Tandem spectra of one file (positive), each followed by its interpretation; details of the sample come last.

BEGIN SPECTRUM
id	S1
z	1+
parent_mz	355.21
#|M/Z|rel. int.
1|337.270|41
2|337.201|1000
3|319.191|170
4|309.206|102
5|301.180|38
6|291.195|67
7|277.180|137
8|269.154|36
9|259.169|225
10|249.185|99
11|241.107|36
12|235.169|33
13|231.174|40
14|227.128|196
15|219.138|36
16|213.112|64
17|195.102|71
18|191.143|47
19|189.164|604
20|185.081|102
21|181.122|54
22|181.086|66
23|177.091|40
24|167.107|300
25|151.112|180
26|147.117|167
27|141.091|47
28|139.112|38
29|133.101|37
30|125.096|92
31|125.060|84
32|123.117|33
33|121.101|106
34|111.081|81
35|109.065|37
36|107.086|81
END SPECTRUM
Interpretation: Fragments with one fitting formula: 151.112 C10H15O+, 147.117 C11H15+, 125.096 C8H13O+, 125.060 C7H9O2+, 121.101 C9H13+, 111.081 C7H11O+, 107.086 C8H11+. Observed at 557 s.

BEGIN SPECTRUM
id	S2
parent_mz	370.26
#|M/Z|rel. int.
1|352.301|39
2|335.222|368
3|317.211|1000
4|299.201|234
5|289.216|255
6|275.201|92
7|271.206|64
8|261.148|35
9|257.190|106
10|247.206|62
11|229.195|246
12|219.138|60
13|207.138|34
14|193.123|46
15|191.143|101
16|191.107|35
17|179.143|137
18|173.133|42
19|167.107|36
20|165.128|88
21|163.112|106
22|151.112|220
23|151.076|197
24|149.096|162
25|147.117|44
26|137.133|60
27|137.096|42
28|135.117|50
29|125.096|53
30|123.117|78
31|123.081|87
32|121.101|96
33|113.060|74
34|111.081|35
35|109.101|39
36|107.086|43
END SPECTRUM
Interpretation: Fragments with one fitting formula: 165.128 C11H17O+, 163.112 C11H15O+, 151.112 C10H15O+, 149.096 C10H13O+, 137.133 C10H17+, 135.117 C10H15+, 125.096 C8H13O+, 123.117 C9H15+, 123.081 C8H11O+, 121.101 C9H13+, 113.060 C6H9O2+. Observed at 562 s.

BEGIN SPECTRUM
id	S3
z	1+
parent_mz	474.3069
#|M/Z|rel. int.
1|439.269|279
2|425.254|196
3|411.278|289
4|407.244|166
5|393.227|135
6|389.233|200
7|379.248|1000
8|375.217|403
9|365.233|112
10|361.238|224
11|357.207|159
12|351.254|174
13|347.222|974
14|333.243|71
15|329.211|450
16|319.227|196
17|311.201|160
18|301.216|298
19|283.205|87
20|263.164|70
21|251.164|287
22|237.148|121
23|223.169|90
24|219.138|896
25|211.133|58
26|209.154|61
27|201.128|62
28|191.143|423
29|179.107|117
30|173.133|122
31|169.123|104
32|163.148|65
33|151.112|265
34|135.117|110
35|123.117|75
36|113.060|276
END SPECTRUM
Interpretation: Fragments with one fitting formula: 173.133 C13H17+, 169.123 C10H17O2+, 163.148 C12H19+, 151.112 C10H15O+, 135.117 C10H15+, 123.117 C9H15+, 113.060 C6H9O2+. Observed at 569 s.

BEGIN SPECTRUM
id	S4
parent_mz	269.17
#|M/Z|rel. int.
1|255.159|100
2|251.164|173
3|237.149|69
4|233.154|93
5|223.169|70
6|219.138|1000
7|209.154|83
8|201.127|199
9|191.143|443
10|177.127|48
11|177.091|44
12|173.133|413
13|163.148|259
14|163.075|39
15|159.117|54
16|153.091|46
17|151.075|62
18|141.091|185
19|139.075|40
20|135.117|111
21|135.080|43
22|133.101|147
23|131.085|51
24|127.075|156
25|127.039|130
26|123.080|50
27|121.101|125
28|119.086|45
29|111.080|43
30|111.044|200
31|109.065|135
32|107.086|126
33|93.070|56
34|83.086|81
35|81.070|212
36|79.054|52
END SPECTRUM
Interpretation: Fragments with one fitting formula: 163.148 C12H19+, 135.117 C10H15+, 133.101 C10H13+, 121.101 C9H13+, 109.065 C7H9O+, 107.086 C8H11+, 93.070 C7H9+, 83.086 C6H11+, 81.070 C6H9+, 79.054 C6H7+. Observed at 571 s.

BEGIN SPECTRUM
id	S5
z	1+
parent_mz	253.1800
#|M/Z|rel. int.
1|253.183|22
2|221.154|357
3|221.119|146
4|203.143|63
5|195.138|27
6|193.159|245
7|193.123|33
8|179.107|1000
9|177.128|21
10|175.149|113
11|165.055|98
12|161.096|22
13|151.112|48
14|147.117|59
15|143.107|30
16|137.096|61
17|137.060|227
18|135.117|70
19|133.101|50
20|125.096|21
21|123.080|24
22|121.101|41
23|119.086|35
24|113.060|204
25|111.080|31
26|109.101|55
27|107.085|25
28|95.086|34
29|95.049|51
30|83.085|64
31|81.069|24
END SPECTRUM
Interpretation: Fragments with one fitting formula: 147.117 C11H15+, 137.096 C9H13O+, 135.117 C10H15+, 113.060 C6H9O2+, 109.101 C8H13+, 95.049 C6H7O+. Observed at 574 s.

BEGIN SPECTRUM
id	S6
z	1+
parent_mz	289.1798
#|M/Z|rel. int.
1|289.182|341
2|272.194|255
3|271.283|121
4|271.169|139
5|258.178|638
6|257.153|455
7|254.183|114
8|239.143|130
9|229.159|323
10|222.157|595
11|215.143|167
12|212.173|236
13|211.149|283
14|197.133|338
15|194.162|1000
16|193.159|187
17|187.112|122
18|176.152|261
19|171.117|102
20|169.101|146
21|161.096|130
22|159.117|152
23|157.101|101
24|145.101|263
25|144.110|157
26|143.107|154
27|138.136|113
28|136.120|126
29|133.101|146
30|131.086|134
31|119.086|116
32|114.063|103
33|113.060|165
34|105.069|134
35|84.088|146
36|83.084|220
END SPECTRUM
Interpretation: Fragments with one fitting formula: 171.117 C13H15+, 169.101 C13H13+, 159.117 C12H15+, 157.101 C12H13+, 145.101 C11H13+, 143.107 C8H15O2+, 133.101 C10H13+, 131.086 C10H11+, 119.086 C9H11+, 113.060 C6H9O2+. Observed at 575 s.

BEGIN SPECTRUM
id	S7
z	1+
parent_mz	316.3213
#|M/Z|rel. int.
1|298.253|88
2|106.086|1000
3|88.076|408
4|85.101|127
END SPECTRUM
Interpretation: Fragments with one fitting formula: 106.086 C4H12NO2+, 88.076 C4H10NO+, 85.101 C6H13+. Observed at 579 s.

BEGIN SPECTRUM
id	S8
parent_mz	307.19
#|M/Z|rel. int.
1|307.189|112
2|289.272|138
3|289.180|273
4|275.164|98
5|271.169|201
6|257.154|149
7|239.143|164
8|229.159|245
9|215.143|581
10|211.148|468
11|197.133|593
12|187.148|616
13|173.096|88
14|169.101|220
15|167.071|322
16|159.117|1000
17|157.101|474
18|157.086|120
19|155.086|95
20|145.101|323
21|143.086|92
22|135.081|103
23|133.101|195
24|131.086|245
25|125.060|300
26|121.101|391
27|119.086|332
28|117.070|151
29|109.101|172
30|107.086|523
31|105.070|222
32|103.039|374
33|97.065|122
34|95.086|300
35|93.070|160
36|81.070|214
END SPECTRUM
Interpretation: Fragments with one fitting formula: 159.117 C12H15+, 157.101 C12H13+, 157.086 C8H13O3+, 145.101 C11H13+, 143.086 C11H11+, 135.081 C9H11O+, 133.101 C10H13+, 131.086 C10H11+, 125.060 C7H9O2+, 121.101 C9H13+, 119.086 C9H11+, 117.070 C9H9+, 109.101 C8H13+, 107.086 C8H11+, 105.070 C8H9+, 103.039 C4H7O3+, 97.065 C6H9O+, 95.086 C7H11+, 93.070 C7H9+, 81.070 C6H9+. Observed at 581 s.

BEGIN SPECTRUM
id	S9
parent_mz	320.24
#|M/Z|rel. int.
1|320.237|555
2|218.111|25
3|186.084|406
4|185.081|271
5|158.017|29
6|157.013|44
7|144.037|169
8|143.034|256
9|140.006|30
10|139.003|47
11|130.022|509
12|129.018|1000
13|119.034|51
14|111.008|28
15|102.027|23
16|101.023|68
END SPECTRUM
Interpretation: Fragments with one fitting formula: 119.034 C4H7O4+, 101.023 C4H5O3+. Observed at 583 s.

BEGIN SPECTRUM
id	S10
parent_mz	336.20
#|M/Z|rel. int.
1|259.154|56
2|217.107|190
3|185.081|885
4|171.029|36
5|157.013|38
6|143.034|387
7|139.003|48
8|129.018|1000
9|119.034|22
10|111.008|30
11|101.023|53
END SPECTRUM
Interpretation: Fragments with one fitting formula: 101.023 C4H5O3+. Observed at 585 s.

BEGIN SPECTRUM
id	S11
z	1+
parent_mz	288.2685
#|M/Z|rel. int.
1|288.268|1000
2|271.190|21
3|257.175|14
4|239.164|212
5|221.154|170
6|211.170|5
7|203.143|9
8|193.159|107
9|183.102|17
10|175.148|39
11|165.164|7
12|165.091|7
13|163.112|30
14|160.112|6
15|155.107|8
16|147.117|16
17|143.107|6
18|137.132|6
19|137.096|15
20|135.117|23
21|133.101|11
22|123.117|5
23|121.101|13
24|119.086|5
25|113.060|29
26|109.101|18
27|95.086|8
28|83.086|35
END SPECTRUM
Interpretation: Fragments with one fitting formula: 147.117 C11H15+, 135.117 C10H15+, 121.101 C9H13+, 109.101 C8H13+, 83.086 C6H11+. Observed at 589 s.

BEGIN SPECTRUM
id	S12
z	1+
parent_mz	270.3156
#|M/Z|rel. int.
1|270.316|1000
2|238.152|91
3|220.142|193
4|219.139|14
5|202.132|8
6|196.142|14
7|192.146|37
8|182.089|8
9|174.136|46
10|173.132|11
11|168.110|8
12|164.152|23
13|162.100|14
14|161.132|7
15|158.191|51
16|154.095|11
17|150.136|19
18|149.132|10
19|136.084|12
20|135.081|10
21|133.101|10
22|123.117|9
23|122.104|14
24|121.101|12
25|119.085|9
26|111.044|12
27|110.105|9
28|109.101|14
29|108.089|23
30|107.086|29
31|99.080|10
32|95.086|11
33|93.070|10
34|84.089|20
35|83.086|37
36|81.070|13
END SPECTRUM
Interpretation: Fragments with one fitting formula: 158.191 C10H24N+. Observed at 590 s.

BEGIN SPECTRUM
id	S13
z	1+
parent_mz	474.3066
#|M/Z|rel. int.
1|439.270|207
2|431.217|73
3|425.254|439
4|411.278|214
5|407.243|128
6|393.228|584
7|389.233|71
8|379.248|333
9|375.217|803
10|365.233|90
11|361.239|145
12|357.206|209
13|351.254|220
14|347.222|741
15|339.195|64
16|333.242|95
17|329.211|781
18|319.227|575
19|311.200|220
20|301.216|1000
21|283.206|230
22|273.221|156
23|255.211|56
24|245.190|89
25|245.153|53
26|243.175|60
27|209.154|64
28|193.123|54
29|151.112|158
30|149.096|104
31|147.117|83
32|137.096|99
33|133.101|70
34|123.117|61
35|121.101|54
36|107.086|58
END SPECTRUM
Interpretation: Fragments with one fitting formula: 151.112 C10H15O+, 149.096 C10H13O+, 147.117 C11H15+, 137.096 C9H13O+, 133.101 C10H13+, 123.117 C9H15+, 121.101 C9H13+, 107.086 C8H11+. Observed at 590 s.

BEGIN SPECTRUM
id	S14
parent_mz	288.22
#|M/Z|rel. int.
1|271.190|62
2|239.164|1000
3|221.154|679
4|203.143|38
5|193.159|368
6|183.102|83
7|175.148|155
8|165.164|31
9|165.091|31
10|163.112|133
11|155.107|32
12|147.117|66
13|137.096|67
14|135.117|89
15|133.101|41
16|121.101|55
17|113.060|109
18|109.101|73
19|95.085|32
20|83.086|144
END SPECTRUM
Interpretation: Fragments with one fitting formula: 109.101 C8H13+, 83.086 C6H11+. Observed at 593 s.

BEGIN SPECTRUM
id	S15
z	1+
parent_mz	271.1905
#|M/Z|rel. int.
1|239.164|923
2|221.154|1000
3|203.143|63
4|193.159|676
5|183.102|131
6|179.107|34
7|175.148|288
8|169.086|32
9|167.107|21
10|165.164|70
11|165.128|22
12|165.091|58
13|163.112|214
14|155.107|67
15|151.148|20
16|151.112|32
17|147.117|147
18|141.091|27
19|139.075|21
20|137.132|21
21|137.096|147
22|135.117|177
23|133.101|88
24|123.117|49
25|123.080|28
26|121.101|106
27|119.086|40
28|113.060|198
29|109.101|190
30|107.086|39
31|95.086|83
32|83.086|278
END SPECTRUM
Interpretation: Fragments with one fitting formula: 165.164 C12H21+, 155.107 C9H15O2+, 137.096 C9H13O+, 135.117 C10H15+, 121.101 C9H13+, 113.060 C6H9O2+, 109.101 C8H13+, 95.086 C7H11+, 83.086 C6H11+. Observed at 594 s.

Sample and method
Source given for the study: environmental samples
Mass spectrometer: Q Exactive
Run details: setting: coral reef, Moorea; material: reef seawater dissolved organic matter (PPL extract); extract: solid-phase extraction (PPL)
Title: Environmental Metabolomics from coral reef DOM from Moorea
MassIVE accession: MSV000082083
